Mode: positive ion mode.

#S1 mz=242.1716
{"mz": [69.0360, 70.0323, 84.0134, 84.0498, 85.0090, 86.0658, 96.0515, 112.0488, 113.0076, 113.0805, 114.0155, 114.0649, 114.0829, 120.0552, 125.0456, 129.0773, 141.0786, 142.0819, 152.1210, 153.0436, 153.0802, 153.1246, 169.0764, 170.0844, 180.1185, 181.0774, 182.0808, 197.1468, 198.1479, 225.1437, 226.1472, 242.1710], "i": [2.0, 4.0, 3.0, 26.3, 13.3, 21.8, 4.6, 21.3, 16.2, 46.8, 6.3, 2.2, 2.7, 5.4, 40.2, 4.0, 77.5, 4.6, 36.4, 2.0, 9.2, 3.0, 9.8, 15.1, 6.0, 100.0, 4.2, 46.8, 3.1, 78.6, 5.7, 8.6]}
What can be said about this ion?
Precursor loses NH3 to 225.1437. Retention 0.5 min.

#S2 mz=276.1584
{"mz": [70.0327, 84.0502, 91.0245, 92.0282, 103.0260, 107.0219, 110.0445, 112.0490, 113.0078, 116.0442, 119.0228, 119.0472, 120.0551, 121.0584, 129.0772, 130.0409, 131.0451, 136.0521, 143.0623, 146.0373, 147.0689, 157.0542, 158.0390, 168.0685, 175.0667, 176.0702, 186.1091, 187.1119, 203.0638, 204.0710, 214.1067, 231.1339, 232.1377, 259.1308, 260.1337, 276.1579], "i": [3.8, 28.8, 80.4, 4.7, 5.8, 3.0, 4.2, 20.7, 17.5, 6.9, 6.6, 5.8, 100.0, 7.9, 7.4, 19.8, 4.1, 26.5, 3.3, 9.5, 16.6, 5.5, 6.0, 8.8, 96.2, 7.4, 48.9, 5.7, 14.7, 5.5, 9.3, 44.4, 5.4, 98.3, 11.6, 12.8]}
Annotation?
Precursor loses NH3 to 259.1308. Retention 0.6 min.

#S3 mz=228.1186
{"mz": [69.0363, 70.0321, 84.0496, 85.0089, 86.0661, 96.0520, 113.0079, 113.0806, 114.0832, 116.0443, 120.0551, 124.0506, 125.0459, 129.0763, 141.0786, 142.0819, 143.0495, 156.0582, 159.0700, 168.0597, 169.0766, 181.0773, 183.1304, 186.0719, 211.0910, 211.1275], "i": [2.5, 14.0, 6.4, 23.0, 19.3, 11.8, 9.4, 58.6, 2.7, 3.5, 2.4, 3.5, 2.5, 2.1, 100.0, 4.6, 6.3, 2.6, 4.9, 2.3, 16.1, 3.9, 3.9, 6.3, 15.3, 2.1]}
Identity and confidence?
Precursor loses NH3 to 211.0910. Retention 0.7 min.

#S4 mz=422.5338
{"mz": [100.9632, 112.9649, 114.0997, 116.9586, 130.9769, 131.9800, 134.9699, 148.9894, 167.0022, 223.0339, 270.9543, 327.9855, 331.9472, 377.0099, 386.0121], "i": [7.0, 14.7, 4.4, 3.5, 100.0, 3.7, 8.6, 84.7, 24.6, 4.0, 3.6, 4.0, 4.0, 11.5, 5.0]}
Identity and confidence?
Likely inorganic or metal-containing ion. Confidence 0.80. Retention 0.1 min.

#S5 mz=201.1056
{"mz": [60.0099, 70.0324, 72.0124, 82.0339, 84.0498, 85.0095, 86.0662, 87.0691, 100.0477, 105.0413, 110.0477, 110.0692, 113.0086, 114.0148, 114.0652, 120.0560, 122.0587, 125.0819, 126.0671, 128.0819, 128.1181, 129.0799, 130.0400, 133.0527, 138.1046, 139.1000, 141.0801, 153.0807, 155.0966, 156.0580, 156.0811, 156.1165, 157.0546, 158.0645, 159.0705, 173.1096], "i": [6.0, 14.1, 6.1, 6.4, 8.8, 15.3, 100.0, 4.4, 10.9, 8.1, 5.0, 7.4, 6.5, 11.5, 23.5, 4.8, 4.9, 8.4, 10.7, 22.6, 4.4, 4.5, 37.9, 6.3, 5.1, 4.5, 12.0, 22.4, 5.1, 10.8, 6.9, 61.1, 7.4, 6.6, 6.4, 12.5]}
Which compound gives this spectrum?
Precursor loses CO to 173.1096. Fragments with one fitting formula: 125.0819 C5H9N4+. Retention 0.6 min.

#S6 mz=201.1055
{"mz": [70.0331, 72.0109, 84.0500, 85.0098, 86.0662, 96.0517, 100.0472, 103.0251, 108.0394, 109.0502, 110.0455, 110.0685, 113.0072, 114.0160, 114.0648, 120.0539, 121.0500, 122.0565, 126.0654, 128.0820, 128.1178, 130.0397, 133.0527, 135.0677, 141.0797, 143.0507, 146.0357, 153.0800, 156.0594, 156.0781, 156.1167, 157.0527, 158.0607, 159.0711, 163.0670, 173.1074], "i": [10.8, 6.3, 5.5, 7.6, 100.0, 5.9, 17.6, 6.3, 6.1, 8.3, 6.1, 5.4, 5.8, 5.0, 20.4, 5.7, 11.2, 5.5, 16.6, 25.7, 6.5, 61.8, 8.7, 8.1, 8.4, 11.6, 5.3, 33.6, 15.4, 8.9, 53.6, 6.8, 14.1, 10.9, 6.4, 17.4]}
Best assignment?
Fragments with one fitting formula: 128.1178 C6H14N3+. Retention 0.6 min.

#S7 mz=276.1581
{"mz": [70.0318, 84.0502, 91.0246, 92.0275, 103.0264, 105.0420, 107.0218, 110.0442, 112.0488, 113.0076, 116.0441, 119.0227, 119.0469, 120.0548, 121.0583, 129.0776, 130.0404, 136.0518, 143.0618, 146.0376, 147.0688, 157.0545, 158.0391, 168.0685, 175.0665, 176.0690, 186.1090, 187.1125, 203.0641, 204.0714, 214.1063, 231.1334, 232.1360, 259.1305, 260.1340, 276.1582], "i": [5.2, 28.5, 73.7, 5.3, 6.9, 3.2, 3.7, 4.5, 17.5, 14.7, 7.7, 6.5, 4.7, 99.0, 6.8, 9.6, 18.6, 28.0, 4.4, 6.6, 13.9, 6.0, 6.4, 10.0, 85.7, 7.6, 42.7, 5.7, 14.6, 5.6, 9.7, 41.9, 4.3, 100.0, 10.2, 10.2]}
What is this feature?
Precursor loses NH3 to 259.1305. Retention 0.6 min.

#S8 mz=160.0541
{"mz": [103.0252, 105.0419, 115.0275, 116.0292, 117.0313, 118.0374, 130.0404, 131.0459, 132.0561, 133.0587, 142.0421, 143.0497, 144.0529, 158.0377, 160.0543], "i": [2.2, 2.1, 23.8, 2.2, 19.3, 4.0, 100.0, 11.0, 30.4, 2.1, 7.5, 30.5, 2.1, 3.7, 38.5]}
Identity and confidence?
No confident match or formula. Retention 0.5 min.

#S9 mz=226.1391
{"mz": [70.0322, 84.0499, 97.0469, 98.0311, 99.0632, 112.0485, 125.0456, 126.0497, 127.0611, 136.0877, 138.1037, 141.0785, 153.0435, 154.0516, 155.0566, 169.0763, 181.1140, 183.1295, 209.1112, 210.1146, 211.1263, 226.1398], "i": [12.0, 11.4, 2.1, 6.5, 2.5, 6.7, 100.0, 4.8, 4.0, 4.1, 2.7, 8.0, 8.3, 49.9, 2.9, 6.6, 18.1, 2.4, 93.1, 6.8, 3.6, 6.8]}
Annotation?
Precursor loses NH3 to 209.1112. Retention 0.3 min.

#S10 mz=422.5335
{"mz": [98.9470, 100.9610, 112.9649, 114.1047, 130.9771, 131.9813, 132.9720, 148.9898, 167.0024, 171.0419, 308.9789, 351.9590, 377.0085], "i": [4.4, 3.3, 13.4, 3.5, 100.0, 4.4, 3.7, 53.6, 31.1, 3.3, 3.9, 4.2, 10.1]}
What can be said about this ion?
Likely inorganic or metal-containing ion. Confidence 0.80. Retention 0.1 min.

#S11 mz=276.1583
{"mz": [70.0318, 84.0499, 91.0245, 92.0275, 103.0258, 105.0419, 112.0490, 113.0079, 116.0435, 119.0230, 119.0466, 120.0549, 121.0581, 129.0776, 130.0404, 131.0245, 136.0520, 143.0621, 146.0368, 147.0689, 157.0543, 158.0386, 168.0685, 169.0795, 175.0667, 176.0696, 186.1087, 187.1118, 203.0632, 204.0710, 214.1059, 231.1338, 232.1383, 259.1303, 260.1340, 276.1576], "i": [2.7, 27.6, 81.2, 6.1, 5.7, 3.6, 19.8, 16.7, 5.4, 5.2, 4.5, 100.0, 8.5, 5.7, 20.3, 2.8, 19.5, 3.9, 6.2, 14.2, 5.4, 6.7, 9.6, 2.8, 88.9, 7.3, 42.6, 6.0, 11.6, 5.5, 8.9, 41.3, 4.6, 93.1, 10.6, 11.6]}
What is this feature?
Precursor loses NH3 to 259.1303. Retention 0.7 min.

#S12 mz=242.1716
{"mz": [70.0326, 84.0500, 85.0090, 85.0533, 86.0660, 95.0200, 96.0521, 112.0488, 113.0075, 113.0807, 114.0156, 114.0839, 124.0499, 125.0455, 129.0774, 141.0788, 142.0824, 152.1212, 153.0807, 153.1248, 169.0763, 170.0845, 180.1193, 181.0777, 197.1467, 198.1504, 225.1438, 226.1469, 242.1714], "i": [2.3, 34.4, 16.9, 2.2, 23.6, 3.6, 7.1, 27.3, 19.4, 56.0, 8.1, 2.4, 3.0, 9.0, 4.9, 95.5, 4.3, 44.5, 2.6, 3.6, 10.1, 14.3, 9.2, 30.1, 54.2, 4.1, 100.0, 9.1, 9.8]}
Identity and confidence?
Precursor loses NH3 to 225.1438. Retention 0.6 min.

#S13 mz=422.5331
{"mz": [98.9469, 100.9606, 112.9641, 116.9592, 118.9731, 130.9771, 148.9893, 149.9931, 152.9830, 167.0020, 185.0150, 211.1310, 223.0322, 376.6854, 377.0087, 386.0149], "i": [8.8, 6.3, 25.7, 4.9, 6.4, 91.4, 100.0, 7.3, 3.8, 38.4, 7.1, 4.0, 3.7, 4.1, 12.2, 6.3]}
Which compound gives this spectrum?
Likely inorganic or metal-containing ion. Confidence 0.80. Retention 0.1 min.

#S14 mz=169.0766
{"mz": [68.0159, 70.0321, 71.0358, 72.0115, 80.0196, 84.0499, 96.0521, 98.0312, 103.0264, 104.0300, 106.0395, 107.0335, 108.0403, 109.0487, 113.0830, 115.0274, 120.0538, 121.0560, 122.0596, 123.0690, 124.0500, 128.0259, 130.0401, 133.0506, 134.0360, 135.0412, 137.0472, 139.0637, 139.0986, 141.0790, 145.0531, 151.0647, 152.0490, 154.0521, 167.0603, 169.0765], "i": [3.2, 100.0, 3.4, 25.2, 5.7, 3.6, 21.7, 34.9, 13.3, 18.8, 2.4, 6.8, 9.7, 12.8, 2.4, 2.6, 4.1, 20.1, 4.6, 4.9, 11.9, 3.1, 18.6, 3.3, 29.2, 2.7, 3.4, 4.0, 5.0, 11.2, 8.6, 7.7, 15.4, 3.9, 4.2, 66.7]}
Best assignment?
Precursor loses NH3 to 152.0490. Retention 0.6 min.

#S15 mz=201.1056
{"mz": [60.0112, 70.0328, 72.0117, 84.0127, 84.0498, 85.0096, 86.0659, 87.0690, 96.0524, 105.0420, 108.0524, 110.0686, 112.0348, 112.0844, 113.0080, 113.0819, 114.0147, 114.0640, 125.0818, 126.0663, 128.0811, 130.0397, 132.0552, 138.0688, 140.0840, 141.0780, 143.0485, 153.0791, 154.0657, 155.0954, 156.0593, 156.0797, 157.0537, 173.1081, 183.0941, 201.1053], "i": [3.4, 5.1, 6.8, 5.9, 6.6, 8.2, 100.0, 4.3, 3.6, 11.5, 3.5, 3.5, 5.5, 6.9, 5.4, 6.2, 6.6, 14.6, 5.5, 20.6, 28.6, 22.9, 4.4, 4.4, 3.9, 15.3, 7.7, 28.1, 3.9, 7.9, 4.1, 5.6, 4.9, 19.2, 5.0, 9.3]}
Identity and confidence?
Fragments with one fitting formula: 125.0818 C5H9N4+. Retention 0.7 min.

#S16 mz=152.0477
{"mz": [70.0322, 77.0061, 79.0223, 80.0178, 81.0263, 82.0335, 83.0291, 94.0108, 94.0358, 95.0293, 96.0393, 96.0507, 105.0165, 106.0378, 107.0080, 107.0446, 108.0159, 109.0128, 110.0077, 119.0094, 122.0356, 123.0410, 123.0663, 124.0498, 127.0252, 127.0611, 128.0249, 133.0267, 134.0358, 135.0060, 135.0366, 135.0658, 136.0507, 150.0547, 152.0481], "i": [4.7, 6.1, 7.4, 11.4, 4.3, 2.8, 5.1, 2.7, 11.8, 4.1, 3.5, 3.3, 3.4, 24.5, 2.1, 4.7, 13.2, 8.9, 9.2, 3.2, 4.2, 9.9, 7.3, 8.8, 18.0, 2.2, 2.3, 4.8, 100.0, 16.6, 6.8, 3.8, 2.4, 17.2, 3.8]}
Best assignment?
Precursor loses H2O to 134.0358. Retention 0.3 min.

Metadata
Organism or sample type: Micrococcus sp.
Mass spectrometer: impact HD
Sample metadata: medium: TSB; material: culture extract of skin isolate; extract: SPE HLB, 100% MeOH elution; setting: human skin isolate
Project: Human Skin Microbiome Isolates
Accession: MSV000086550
